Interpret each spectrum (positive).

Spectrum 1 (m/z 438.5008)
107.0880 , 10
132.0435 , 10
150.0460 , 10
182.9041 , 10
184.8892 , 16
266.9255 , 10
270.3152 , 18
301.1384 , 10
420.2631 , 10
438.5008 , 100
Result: Tentative composition C30H64N+. A better scan would help confirm this. Observed at 558 s.

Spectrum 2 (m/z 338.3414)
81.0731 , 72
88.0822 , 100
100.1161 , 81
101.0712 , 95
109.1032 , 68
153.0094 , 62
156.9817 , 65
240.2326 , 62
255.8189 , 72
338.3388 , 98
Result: Tentative composition C22H44NO+. Much of the strong signal is not assigned to this ion. Observed at 566 s.

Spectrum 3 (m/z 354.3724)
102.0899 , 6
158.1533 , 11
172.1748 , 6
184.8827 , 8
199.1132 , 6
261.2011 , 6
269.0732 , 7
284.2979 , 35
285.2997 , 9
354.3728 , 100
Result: Likely formula C23H47NO ([M+H]+, ion C23H48NO+). Observed at 571 s.

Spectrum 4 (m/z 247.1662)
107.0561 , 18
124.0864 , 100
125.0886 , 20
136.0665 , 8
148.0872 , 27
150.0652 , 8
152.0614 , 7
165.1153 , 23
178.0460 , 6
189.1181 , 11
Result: Tentative composition C12H19N6+. A better scan would help confirm this. Confidence 0.89. Observed at 578 s.
Assigned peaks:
- 124.0864 C6H10N3+
- 148.0872 C8H10N3+ (loss of C4H9N3)

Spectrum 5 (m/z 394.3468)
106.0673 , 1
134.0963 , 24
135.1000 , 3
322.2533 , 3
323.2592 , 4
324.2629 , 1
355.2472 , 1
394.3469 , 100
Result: [M+H]+ of C28H43N, probably DODPA, CC(C)(C)CC(C)(C)c1ccc(Nc2ccc(C(C)(C)CC(C)(C)C)cc2)cc1. Confidence 0.71. Observed at 590 s.
Assigned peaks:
- 134.0963 C9H12N+
- 322.2533 C23H32N+ (*C(C)(C)c1ccc(Nc2ccc(C(C)(C)CC(C)(C)C)cc2)cc1)
- 394.3469 C28H44N+ (precursor)
Ranked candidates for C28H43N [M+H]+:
- 0.71 DODPA, CC(C)(C)CC(C)(C)c1ccc(Nc2ccc(C(C)(C)CC(C)(C)C)cc2)cc1
- 0.12 CCCCCC(C)(C)c1ccc(Nc2ccc(C(C)(C)CCCCC)cc2)cc1
- 0.04 CCC(C)(C)C(C)(C)c1ccc(Nc2ccc(C(C)(C)C(C)(C)CC)cc2)cc1
- 0.13 not listed

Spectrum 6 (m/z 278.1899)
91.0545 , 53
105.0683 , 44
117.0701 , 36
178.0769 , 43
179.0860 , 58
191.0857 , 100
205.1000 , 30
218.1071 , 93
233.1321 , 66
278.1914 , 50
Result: Ion formula C20H24N+; adduct and structure open. Observed at 698 s.

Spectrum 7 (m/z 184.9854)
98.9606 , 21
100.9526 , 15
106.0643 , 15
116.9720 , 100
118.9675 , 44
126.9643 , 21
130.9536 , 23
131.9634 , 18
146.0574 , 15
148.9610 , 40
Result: Reads as inorganic or metal-containing ion. Confidence 0.80. Observed at 729 s.

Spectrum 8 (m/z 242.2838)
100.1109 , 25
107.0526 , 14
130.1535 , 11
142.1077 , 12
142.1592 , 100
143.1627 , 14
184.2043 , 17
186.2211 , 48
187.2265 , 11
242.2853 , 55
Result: Likely Tetrabutylammonium, CCCC[N+](CCCC)(CCCC)CCCC or a close isomer (C16H36N, [M]+). A better scan would help confirm this. Confidence 0.88. Observed at 764 s.
Assigned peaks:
- 100.1109 C6H14N+
- 142.1592 C9H20N+
- 186.2211 C12H28N+ (loss of C4H8)
- 242.2853 C16H36N+ (precursor)
Ranked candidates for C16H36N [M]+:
- 0.42 Tetrabutylammonium, CCCC[N+](CCCC)(CCCC)CCCC
- 0.04 butyl-ethyl-dipentylazanium, CCCCC[N+](CC)(CCCC)CCCCC
- 0.54 not listed

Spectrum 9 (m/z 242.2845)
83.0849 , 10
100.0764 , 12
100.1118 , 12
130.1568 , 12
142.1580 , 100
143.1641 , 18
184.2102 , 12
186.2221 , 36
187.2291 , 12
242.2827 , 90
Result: Ion formula C16H36N+; adduct and structure open. Class: Organonitrogen compounds. A better scan would help confirm this. Confidence 0.97. Observed at 794 s.
Assigned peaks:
- 83.0849 C6H11+
- 100.1118 C6H14N+
- 142.1580 C9H20N+
- 186.2221 C12H28N+ (loss of C4H8)
- 242.2827 C16H36N+ (precursor)

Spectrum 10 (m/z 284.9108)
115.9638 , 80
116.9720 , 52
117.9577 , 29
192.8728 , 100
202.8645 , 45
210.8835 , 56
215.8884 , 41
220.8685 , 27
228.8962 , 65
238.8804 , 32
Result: Reads as inorganic or metal-containing ion. Confidence 0.80. Observed at 795 s.

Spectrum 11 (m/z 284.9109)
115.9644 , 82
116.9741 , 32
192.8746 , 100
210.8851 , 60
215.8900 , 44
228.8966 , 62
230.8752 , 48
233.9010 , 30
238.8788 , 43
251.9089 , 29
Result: Reads as inorganic or metal-containing ion. Confidence 0.80. Observed at 826 s.

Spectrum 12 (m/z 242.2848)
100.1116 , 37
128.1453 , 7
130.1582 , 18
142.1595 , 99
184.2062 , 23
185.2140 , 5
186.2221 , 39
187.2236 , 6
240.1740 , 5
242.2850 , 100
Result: [M]+ of C16H36N, probably Tetrabutylammonium, CCCC[N+](CCCC)(CCCC)CCCC. Class: Organonitrogen compounds. Confidence 0.81. Observed at 841 s.
Assigned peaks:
- 100.1116 C6H14N+
- 130.1582 C8H20N+
- 142.1595 C9H20N+
- 184.2062 C12H26N+ (loss of C4H10)
- 186.2221 C12H28N+ (loss of C4H8)
- 242.2850 C16H36N+ (precursor)
Ranked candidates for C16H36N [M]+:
- 0.81 Tetrabutylammonium, CCCC[N+](CCCC)(CCCC)CCCC
- 0.19 not listed

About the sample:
Mass spectrometer: maXis
Study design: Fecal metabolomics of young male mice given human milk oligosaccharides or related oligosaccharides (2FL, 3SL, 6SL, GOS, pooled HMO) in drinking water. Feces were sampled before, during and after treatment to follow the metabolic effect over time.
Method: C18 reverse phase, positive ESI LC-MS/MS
Run type: blank
MassIVE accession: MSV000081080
